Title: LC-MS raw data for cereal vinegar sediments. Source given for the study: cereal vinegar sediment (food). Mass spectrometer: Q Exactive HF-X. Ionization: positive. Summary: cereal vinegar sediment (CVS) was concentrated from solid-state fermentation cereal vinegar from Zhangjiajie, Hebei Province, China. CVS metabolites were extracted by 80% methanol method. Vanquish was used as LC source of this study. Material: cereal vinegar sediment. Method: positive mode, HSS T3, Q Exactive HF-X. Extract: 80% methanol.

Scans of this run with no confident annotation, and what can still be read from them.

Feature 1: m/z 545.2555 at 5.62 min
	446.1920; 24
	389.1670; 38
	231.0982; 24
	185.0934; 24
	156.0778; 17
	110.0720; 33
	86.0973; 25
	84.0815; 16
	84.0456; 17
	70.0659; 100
By mass alone: 156.0778 C6H10N3O2+, 110.0720 C5H8N3+, 86.0973 C5H12N+, 84.0815 C5H10N+, 70.0659 C4H8N+. Formula: undetermined. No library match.

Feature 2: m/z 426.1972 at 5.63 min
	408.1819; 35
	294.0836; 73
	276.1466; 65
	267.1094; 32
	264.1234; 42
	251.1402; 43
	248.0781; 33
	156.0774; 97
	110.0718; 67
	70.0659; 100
By mass alone: 156.0774 C6H10N3O2+, 110.0718 C5H8N3+, 70.0659 C4H8N+. Formula: undetermined. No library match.

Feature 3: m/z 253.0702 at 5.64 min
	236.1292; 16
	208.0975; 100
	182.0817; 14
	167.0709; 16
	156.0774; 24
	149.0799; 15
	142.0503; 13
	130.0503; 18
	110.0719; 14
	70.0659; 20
Losses from the precursor: C3H2O3 to 167.0709. By mass alone: 156.0774 C6H10N3O2+, 142.0503 C6H8NO3+, 130.0503 C5H8NO3+, 110.0719 C5H8N3+, 70.0659 C4H8N+. Formula: undetermined. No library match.

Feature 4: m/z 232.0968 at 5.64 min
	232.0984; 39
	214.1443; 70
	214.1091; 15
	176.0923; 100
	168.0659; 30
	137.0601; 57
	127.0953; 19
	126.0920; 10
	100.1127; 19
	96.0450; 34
Tentative composition C13H14NO3+. This spectrum alone may not be enough to confirm it.

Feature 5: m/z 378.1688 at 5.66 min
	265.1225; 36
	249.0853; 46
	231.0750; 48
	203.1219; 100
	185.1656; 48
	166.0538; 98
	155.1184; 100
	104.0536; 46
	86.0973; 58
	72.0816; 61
Ranked ion formulas (unconfirmed): C15H28N3O6S+ 0.69. If right, neutral C15H27N3O6S, [M+H]+. Assuming C15H28N3O6S+: assigned ions: 265.1225 C10H21N2O4S+, 203.1219 C9H19N2OS+, 185.1656 C10H21N2O+, 166.0538 C5H12NO3S+, 155.1184 C8H15N2O+, 104.0536 C4H10NS+, 86.0973 C5H12N+, 72.0816 C4H10N+. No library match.

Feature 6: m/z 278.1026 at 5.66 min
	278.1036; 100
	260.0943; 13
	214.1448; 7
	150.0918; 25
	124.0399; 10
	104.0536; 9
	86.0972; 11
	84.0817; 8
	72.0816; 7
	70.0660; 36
Tentative composition C14H16NO5+. Another ion of the same compound would help confirm this. (p = 0.60).
Fragment ions: 70.0660 C4H8N+; 72.0816 C4H10N+; 84.0817 C5H10N+; 124.0399 C6H6NO2+; 150.0918 C9H12NO+; 278.1036 C14H16NO5+ (precursor)

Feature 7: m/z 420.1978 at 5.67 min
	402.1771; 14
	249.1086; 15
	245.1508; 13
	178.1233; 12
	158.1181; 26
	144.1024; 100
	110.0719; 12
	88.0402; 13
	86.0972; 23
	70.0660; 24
Ranked ion formulas (unconfirmed): C17H30N3O9+ 0.52. If right, neutral C17H29N3O9, [M+H]+. Assuming C17H30N3O9+: main product ions: 249.1086 C9H17N2O6+, 245.1508 C11H21N2O4+, 178.1233 C11H16NO+, 158.1181 C8H16NO2+, 144.1024 C7H14NO2+, 110.0719 C5H8N3+, 88.0402 C3H6NO2+, 86.0972 C5H12N+, 70.0660 C4H8N+. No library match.

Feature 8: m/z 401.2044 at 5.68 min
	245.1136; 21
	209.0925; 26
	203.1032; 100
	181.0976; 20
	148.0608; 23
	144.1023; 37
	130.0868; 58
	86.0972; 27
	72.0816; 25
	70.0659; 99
Likely formula C17H28N4O7 ([M+H]+, ion C17H29N4O7+). This scan alone may not settle the call. (p = 0.85).
Fragment ions: 70.0659 C4H8N+; 72.0816 C4H10N+; 86.0972 C5H12N+; 130.0868 C6H12NO2+; 144.1023 C7H14NO2+; 148.0608 C5H10NO4+; 181.0976 C9H13N2O2+; 203.1032 C8H15N2O4+; 209.0925 C10H13N2O3+; 245.1136 C10H17N2O5+
